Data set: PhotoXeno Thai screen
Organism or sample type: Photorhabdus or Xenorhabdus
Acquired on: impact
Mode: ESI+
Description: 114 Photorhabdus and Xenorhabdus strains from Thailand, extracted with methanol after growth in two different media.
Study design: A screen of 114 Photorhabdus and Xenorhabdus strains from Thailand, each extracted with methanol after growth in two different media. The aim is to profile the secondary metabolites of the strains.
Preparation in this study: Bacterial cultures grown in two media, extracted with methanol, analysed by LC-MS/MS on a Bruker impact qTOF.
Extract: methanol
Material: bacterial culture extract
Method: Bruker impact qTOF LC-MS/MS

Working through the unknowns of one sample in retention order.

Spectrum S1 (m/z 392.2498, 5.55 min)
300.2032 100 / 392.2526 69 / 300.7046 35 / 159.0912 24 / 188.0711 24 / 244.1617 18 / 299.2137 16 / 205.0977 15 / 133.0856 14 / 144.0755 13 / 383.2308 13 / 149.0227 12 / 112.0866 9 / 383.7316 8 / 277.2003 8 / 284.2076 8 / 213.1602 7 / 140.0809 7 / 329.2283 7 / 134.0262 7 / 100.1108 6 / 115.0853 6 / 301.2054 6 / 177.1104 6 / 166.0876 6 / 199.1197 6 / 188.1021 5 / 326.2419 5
Small ions: 115.0853 C5H11N2O+, 100.1108 C6H14N+.

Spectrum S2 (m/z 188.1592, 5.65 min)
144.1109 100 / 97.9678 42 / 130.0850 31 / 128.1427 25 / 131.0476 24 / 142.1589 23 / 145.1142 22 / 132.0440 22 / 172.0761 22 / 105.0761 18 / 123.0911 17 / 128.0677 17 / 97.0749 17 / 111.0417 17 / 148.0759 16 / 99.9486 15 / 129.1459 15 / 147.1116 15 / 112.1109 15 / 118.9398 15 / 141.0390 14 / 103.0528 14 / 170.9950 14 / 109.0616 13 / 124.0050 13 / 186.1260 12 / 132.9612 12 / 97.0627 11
No confident match or formula.

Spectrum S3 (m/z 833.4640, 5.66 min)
425.1912 100 / 250.1430 36 = C14H20NO3+ / 426.1949 29 / 408.2109 20 / 232.1331 16 = C14H18NO2+ / 407.1814 15 / 833.4659 14 = C46H65N4O10+ (precursor) / 408.1664 8 / 427.1986 7 / 251.1459 6 / 373.1763 5 / 468.2335 5 / 409.2185 5 / 215.1056 5 = C14H15O2+ / 469.2348 5 / 133.0851 4 / 390.1579 4 = C26H20N3O+ / 391.1841 4 / 233.1201 4 / 159.0764 4 / 470.0874 4 / 473.2738 3 / 410.2168 3 / 829.4298 3 / 390.2023 3 / 553.3265 3 / 229.1549 3 / 348.2196 3
Ion formula probably C46H65N4O10+. Another ion of the same compound would help confirm this. Estimated probability 0.62.

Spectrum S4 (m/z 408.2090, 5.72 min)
215.1066 100 = C14H15O2+ / 232.1337 90 = C14H18NO2+ / 250.1435 84 = C14H20NO3+ / 159.0441 63 = C10H7O2+ / 134.0262 31 / 233.1181 30 / 100.0389 29 = C4H6NO2+ / 251.1457 27 / 373.1739 24 = C20H25N2O5+ (loss of H2O + NH3) / 117.0697 24 = C9H9+ / 197.0966 22 = C14H13O+ / 122.0253 22 / 149.0596 21 = C9H9O2+ / 314.2200 21 / 176.0699 20 = C10H10NO2+ / 391.1888 20 / 233.1377 19 / 114.0913 19 = C6H12NO+ / 159.0780 19 / 408.2137 18 = C20H30N3O6+ (precursor) / 133.0637 17 = C9H9O+ / 390.2033 17 = C20H28N3O5+ (loss of H2O) / 142.0856 16 = C7H12NO2+ / 142.0477 16 = C6H8NO3+ / 173.0595 15 = C11H9O2+ / 175.0406 15 / 118.0659 15 = C8H8N+ / 141.0657 15 = C6H9N2O2+
Ion C20H30N3O6+, likely [M+H]+ of C20H29N3O6; structure open. Class: Carboxylic acids and derivatives. Estimated probability 0.79.
Chance of each structure for C20H29N3O6 [M+H]+: CC(C)CC(NC(=O)CC(O)C(N)CC(N)=O)C1Cc2cccc(O)c2C(=O)O1 (in silico) 0.11; something else 0.89

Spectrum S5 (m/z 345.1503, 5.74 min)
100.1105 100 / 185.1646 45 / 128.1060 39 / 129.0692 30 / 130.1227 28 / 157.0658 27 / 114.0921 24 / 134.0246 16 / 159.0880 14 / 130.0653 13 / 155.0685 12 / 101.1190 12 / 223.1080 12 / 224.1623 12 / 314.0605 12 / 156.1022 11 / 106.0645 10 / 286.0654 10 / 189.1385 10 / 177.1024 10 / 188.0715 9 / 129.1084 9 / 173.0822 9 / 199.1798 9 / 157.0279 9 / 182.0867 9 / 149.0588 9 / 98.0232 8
Ion formula probably C16H25O8+. The call may need more than this one scan. Some main peaks are unassigned, so the spectrum may be mixed.

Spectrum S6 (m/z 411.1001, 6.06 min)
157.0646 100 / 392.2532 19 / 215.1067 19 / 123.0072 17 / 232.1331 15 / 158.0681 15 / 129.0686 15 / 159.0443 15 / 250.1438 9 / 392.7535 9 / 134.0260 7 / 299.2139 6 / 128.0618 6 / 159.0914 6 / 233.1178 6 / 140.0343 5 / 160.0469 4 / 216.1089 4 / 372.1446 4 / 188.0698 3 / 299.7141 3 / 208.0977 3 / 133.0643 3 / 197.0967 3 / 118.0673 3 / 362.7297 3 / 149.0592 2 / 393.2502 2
Candidate ion formulas, none certain: C17H19N2O10+ (74% of fragment height).

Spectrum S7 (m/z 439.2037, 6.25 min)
232.1338 100 = C14H18NO2+ / 131.0480 68 = C9H7O+ / 157.0646 66 = C11H9O+ / 250.1441 65 = C14H20NO3+ / 439.2068 49 = C21H31N2O8+ (precursor) / 215.1052 47 = C14H15O2+ / 159.0436 34 = C10H7O2+ / 159.0914 31 = C10H11N2+ / 404.7543 28 / 176.0699 26 = C10H10NO2+ / 132.0507 22 / 422.1823 19 = C21H28NO8+ (loss of NH3) / 404.2548 18 / 345.2288 18 / 315.1591 17 = C19H23O4+ / 102.0541 17 = C4H8NO2+ / 112.0864 16 / 251.1454 16 / 188.0695 16 = C11H10NO2+ / 97.0272 16 = C5H5O2+ / 233.1189 16 / 129.1003 15 = C6H13N2O+ / 311.2106 14 / 133.0849 14 = C6H13O3+ / 149.0607 14 = C9H9O2+ / 111.0426 13 = C6H7O2+ / 435.2715 12 / 197.0959 12 = C14H13O+
Ion C21H31N2O8+, likely [M+H]+ of C21H30N2O8; structure open. This scan alone may not settle the call. Estimated probability 0.80.
Chance of each structure for C21H30N2O8 [M+H]+: COc1cccc2c1C(=O)OC(C(CC(C)C)NC(=O)C(O)C(O)C(N)CC(=O)O)C2 0.18; something else 0.82

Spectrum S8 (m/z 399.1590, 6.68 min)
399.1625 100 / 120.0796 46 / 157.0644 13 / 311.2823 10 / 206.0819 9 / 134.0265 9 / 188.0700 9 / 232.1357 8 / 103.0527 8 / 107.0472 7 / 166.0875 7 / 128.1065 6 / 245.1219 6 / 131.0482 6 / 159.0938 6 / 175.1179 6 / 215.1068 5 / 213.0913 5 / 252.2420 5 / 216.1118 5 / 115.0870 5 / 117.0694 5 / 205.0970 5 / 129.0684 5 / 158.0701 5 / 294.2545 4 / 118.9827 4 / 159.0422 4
Small ions: 115.0870 C5H11N2O+.
